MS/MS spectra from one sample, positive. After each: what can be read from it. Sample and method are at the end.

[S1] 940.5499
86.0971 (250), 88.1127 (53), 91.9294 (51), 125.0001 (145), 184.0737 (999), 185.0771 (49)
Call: By mass alone: 88.1127 C5H14N+, 86.0971 C5H12N+. Eluted at 568 s.

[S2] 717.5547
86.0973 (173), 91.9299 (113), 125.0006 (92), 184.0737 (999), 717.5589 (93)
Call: Tentative composition C39H78N2O7P+. Eluted at 583 s.
Peak formulas, by exact mass: 86.0973 C5H12N+ | 125.0006 C2H6O4P+ | 717.5589 C39H78N2O7P+ (precursor)

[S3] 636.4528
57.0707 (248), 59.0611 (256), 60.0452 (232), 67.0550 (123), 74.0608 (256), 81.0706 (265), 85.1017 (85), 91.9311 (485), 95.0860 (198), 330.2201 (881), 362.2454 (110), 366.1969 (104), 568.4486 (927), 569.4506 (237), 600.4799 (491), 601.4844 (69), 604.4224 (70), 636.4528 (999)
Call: Tentative composition C35H68Cl2NO4+. Confidence 0.54. Eluted at 697 s.
Peak formulas, by exact mass: 57.0707 C4H9+ | 60.0452 C2H6NO+ | 67.0550 C5H7+ | 74.0608 C3H8NO+ | 81.0706 C6H9+ | 85.1017 C6H13+ | 95.0860 C7H11+ | 330.2201 C18H33ClNO2+ | 362.2454 C19H37ClNO3+ | 366.1969 C18H34Cl2NO2+ | 568.4486 C34H63ClNO3+ loss of CH5ClO | 600.4799 C35H67ClNO4+ loss of HCl | 636.4528 C35H68Cl2NO4+ (precursor)

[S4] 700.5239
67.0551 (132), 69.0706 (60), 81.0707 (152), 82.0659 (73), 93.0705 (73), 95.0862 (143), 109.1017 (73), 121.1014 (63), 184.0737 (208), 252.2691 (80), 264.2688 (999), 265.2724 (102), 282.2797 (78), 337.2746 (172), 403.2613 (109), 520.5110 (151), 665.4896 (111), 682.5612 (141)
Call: Tentative composition C39H75NO7P+. Confidence 0.59. Eluted at 745 s.
Peak formulas, by exact mass: 67.0551 C5H7+ | 69.0706 C5H9+ | 81.0707 C6H9+ | 82.0659 C5H8N+ | 93.0705 C7H9+ | 95.0862 C7H11+ | 109.1017 C8H13+ | 121.1014 C9H13+ | 252.2691 C17H34N+ | 264.2688 C18H34N+ | 282.2797 C18H36NO+ | 337.2746 C21H37O3+ | 403.2613 C21H40O5P+ | 520.5110 C34H66NO2+ | 665.4896 C39H70O6P+ loss of H2O + NH3

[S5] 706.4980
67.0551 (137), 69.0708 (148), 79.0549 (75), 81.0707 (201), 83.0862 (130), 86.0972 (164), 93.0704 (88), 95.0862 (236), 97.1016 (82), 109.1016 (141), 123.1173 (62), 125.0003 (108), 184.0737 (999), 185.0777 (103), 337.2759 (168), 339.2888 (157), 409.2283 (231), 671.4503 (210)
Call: By mass alone: 123.1173 C9H15+, 109.1016 C8H13+, 97.1016 C7H13+, 95.0862 C7H11+, 93.0704 C7H9+, 86.0972 C5H12N+, 83.0862 C6H11+, 81.0707 C6H9+, 79.0549 C6H7+, 69.0708 C5H9+, 67.0551 C5H7+. Eluted at 792 s.

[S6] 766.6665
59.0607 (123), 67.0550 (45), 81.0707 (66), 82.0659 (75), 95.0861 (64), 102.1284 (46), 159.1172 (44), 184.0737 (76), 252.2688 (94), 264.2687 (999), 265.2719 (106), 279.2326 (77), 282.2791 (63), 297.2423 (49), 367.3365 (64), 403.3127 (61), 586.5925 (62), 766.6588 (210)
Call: By mass alone: 95.0861 C7H11+, 82.0659 C5H8N+, 81.0707 C6H9+, 59.0607 C2H7N2+. Eluted at 842 s.

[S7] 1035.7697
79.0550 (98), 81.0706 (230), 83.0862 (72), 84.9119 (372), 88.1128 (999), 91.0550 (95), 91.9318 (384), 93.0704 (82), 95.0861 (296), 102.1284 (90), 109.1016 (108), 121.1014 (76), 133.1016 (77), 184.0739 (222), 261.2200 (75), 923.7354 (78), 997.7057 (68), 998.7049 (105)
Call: By mass alone: 133.1016 C10H13+, 121.1014 C9H13+, 109.1016 C8H13+, 102.1284 C6H16N+, 95.0861 C7H11+, 93.0704 C7H9+, 91.0550 C7H7+, 88.1128 C5H14N+, 83.0862 C6H11+, 81.0706 C6H9+, 79.0550 C6H7+. Eluted at 870 s.

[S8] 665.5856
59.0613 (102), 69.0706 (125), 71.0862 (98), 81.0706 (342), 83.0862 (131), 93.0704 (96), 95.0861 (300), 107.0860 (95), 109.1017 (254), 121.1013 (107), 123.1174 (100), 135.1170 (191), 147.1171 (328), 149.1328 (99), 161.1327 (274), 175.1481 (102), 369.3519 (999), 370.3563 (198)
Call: C45H77O3+; most likely C45H76O3 as [M+H]+. No structure assigned. Class: Steroids and steroid derivatives. Confidence 0.92. Eluted at 883 s.
Peak formulas, by exact mass: 69.0706 C5H9+ | 71.0862 C5H11+ | 81.0706 C6H9+ | 83.0862 C6H11+ | 93.0704 C7H9+ | 95.0861 C7H11+ | 107.0860 C8H11+ | 109.1017 C8H13+ | 121.1013 C9H13+ | 123.1174 C9H15+ | 135.1170 C10H15+ | 147.1171 C11H15+ | 149.1328 C11H17+ | 161.1327 C12H17+ | 175.1481 C13H19+ | 369.3519 C27H45+

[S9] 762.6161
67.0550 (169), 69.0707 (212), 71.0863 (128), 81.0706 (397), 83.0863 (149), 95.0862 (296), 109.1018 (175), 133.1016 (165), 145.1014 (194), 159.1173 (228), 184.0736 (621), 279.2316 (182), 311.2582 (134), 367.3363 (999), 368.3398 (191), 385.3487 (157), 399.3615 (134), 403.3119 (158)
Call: By mass alone: 159.1173 C12H15+, 145.1014 C11H13+, 133.1016 C10H13+, 109.1018 C8H13+, 95.0862 C7H11+, 83.0863 C6H11+, 81.0706 C6H9+, 71.0863 C5H11+, 69.0707 C5H9+, 67.0550 C5H7+. Eluted at 900 s.

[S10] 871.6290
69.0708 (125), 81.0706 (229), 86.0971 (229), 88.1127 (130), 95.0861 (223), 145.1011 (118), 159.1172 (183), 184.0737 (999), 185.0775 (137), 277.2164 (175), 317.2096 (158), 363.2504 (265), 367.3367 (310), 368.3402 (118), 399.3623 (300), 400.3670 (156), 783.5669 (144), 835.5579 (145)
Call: By mass alone: 159.1172 C12H15+, 95.0861 C7H11+, 88.1127 C5H14N+, 86.0971 C5H12N+, 81.0706 C6H9+, 69.0708 C5H9+. Eluted at 912 s.

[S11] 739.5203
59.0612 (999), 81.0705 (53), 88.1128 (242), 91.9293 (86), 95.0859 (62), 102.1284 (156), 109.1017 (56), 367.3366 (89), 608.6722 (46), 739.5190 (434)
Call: By mass alone: 109.1017 C8H13+, 102.1284 C6H16N+, 95.0859 C7H11+, 88.1128 C5H14N+, 81.0705 C6H9+, 59.0612 C2H7N2+. Eluted at 918 s.

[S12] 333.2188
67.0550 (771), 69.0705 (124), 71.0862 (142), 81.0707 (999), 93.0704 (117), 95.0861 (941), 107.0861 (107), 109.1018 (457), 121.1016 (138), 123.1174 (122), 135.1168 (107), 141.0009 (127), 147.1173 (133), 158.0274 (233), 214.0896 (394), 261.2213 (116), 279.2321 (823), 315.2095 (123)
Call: Neutral losses: H2O to 315.2095. By mass alone: 147.1173 C11H15+, 123.1174 C9H15+, 121.1016 C9H13+, 109.1018 C8H13+, 107.0861 C8H11+, 95.0861 C7H11+, 93.0704 C7H9+, 81.0707 C6H9+, 71.0862 C5H11+, 69.0705 C5H9+, 67.0550 C5H7+. Eluted at 920 s.

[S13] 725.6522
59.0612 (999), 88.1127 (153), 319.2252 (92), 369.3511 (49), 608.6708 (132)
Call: By mass alone: 88.1127 C5H14N+, 59.0612 C2H7N2+. Eluted at 924 s.

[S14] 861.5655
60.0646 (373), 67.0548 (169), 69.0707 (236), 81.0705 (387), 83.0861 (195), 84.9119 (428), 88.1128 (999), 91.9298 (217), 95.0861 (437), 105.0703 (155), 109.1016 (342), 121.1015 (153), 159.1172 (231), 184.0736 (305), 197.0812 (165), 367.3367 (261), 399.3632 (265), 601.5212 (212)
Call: By mass alone: 159.1172 C12H15+, 121.1015 C9H13+, 109.1016 C8H13+, 105.0703 C8H9+, 95.0861 C7H11+, 88.1128 C5H14N+, 83.0861 C6H11+, 81.0705 C6H9+, 69.0707 C5H9+, 67.0548 C5H7+. Eluted at 925 s.

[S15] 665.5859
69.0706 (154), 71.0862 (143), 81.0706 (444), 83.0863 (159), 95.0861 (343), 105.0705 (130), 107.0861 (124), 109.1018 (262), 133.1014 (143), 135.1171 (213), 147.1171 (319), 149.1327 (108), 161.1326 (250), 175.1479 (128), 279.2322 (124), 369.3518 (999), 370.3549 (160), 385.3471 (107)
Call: C45H77O3+; most likely C45H76O3 as [M+H]+. No structure assigned. Class: Steroids and steroid derivatives. Confidence 0.93. Eluted at 945 s.
Peak formulas, by exact mass: 69.0706 C5H9+ | 71.0862 C5H11+ | 81.0706 C6H9+ | 83.0863 C6H11+ | 95.0861 C7H11+ | 105.0705 C8H9+ | 107.0861 C8H11+ | 109.1018 C8H13+ | 133.1014 C10H13+ | 135.1171 C10H15+ | 147.1171 C11H15+ | 149.1327 C11H17+ | 161.1326 C12H17+ | 175.1479 C13H19+ | 279.2322 C18H31O2+ | 369.3518 C27H45+ | 385.3471 C27H45O+

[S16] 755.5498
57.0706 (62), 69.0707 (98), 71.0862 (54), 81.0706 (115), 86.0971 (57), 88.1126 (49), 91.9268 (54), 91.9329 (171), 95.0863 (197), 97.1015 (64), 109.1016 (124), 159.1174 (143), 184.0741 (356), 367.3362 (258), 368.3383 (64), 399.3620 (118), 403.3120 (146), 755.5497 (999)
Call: By mass alone: 159.1174 C12H15+, 109.1016 C8H13+, 97.1015 C7H13+, 95.0863 C7H11+, 88.1126 C5H14N+, 86.0971 C5H12N+, 81.0706 C6H9+, 71.0862 C5H11+, 69.0707 C5H9+, 57.0706 C4H9+. Eluted at 986 s.

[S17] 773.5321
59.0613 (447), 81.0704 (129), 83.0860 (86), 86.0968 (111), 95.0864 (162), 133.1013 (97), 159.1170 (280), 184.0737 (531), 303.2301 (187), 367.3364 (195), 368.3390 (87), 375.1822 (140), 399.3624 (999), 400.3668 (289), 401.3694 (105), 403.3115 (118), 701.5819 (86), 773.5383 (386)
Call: By mass alone: 133.1013 C10H13+, 95.0864 C7H11+, 86.0968 C5H12N+, 83.0860 C6H11+, 81.0704 C6H9+, 59.0613 C2H7N2+. Eluted at 997 s.

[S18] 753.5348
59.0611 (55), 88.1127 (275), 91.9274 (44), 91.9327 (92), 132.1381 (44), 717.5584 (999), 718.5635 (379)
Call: Neutral losses: HCl to 717.5584. By mass alone: 88.1127 C5H14N+, 59.0611 C2H7N2+. Eluted at 1002 s.

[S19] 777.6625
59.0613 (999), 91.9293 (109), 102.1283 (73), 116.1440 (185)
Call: By mass alone: 116.1440 C7H18N+, 102.1283 C6H16N+, 59.0613 C2H7N2+. Eluted at 1046 s.

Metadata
Source: Homo sapiens
Instrument: Q-Exactive
Study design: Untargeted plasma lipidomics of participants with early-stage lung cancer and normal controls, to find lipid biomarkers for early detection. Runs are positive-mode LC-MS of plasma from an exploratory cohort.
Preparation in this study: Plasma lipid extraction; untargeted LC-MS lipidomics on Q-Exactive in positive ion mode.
Material: plasma
Clinical group: normal control
Method: positive mode LC-MS, Q-Exactive
Dataset: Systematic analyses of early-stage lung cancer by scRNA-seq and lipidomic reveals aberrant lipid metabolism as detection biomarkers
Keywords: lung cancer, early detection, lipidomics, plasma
